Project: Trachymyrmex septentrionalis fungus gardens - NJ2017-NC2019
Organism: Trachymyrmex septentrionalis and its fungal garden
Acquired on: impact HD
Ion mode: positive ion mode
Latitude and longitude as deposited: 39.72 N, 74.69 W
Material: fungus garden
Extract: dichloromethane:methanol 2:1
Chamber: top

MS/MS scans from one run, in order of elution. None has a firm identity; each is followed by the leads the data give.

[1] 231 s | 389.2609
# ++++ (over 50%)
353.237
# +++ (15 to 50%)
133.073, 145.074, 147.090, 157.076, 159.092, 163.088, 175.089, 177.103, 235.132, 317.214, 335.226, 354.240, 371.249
Mass differences fit H2O to 371.249. Fragments with one fitting formula: 157.076 C10H9N2+.

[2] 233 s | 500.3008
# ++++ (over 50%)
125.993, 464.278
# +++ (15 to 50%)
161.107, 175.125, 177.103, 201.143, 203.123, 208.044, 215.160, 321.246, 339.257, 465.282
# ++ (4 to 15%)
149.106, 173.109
Mass differences fit 2 H2O to 464.278. Fragments with one fitting formula: 161.107 C10H13N2+.

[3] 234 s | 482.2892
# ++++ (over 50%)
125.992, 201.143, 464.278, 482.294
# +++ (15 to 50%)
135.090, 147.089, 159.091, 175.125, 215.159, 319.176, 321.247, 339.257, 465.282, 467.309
Mass differences fit H2O to 464.278.

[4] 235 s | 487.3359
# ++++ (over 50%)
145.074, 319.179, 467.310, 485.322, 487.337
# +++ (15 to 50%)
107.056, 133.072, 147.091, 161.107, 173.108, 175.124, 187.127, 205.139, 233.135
No confident match or formula.

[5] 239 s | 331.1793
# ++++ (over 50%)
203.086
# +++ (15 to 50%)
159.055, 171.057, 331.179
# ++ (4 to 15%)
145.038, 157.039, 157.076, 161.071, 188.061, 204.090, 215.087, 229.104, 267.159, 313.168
Mass differences fit H2O to 313.168. Fragments with one fitting formula: 157.076 C10H9N2+.

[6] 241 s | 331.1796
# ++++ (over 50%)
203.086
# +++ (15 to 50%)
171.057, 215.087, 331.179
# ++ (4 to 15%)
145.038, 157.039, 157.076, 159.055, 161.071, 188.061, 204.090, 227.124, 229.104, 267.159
Fragments with one fitting formula: 161.071 C9H9N2O+, 157.076 C10H9N2+.

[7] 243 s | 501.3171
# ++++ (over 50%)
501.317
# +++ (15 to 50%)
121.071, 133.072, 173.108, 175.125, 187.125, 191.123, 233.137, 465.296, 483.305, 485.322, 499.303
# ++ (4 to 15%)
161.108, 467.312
Mass differences fit H2O to 483.305, 2 H2O to 465.296. Fragments with one fitting formula: 173.108 C11H13N2+, 161.108 C10H13N2+.

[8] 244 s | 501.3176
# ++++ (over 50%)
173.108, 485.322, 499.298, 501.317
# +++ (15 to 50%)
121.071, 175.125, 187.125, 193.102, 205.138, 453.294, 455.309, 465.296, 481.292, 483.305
Mass differences fit H2O to 483.305, 2 H2O to 465.296. Fragments with one fitting formula: 173.108 C11H13N2+.

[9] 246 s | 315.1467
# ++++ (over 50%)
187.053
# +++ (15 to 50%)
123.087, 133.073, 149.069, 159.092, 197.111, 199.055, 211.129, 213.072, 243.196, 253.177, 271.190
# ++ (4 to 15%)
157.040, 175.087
Fragments with one fitting formula: 159.092 C10H11N2+. Often a marker: 159.092 (tryptophan immonium); isomers are possible.

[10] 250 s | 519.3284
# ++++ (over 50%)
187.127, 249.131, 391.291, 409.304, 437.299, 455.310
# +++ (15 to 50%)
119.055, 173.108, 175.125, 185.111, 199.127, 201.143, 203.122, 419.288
Fragments with one fitting formula: 173.108 C11H13N2+.

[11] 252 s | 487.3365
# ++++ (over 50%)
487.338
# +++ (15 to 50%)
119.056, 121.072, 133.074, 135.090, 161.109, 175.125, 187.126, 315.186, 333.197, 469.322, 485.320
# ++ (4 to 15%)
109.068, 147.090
Unknown.

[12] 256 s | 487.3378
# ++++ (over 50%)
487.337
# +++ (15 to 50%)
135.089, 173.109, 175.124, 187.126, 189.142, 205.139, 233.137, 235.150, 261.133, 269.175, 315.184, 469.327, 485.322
Mass differences fit H2O to 469.327.

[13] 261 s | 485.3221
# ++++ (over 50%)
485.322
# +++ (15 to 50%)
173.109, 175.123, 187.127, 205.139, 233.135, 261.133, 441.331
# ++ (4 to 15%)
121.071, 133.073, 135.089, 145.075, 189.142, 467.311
Mass differences fit H2O to 467.311, CO2 to 441.331.

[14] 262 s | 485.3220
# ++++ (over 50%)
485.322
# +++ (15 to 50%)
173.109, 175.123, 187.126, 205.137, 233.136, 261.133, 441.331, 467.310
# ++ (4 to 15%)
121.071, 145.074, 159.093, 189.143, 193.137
Mass differences fit H2O to 467.310, CO2 to 441.331.

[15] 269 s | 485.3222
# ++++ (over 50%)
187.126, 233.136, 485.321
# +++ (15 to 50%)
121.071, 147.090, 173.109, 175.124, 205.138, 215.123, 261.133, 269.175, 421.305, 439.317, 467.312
Mass differences fit CH2O2 to 439.317, CH2O2 + H2O to 421.305.

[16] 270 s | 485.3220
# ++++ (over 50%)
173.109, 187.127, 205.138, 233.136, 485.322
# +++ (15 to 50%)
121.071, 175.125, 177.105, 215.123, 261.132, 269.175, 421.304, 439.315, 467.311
Mass differences fit H2O to 467.311, CH2O2 to 439.315, CH2O2 + H2O to 421.304.

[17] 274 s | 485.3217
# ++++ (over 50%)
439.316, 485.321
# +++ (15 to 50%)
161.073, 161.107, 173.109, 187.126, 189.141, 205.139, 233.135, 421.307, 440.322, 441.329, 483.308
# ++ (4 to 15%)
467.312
Mass differences fit CH2O2 to 439.316. Fragments with one fitting formula: 161.107 C10H13N2+.

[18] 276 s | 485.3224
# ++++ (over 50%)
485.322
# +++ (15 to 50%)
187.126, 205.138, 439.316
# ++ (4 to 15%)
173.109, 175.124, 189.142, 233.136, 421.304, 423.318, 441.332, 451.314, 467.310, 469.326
Mass differences fit H2O to 467.310, CO2 to 441.332, CH2O2 to 439.316, CH2O2 + H2O to 421.304.

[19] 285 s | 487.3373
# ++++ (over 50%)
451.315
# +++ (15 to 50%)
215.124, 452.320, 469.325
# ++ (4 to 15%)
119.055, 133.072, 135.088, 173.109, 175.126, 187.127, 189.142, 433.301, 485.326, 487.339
Mass differences fit H2O to 469.325, 2 H2O to 451.315.

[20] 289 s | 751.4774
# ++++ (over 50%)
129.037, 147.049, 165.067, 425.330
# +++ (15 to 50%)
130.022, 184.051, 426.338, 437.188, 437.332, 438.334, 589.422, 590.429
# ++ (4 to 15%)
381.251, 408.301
Mass differences fit C6H10O5 to 589.422.

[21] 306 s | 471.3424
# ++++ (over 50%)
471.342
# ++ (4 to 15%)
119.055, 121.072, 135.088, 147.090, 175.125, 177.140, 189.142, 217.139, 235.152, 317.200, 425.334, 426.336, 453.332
Mass differences fit H2O to 453.332.

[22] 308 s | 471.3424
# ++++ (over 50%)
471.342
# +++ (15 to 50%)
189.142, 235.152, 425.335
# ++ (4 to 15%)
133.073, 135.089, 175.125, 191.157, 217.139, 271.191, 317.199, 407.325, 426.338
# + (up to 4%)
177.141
Mass differences fit CH2O2 + H2O to 407.325.

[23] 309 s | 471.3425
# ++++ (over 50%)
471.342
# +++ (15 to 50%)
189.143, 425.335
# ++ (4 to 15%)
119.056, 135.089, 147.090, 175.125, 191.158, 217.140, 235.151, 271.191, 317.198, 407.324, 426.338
Mass differences fit CH2O2 to 425.335, CH2O2 + H2O to 407.324.

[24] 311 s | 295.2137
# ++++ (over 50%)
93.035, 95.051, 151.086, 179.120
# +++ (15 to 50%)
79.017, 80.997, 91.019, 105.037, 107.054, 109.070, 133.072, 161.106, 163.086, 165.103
Fragments with one fitting formula: 163.086 C9H11N2O+.

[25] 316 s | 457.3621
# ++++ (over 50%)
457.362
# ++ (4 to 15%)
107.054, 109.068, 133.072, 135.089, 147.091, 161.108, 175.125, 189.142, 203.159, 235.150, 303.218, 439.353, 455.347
Fragments with one fitting formula: 161.108 C10H13N2+.

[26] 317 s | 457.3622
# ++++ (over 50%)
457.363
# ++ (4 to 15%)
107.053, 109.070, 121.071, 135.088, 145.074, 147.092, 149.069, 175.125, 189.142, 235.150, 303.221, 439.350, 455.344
Mass differences fit H2O to 439.350. Fragments with one fitting formula: 147.092 C9H11N2+.

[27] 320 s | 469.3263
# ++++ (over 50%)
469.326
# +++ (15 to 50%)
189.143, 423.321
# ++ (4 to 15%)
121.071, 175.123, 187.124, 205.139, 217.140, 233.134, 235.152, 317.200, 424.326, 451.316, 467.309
Mass differences fit CH2O2 to 423.321.

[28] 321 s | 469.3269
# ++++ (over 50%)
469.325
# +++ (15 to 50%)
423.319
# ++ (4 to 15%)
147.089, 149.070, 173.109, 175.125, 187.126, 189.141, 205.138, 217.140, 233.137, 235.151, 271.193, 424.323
Mass differences fit CH2O2 to 423.319.

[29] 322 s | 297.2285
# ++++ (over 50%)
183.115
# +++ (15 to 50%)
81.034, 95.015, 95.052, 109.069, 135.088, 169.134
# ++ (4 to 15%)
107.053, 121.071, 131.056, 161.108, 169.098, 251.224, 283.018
No confident match or formula.
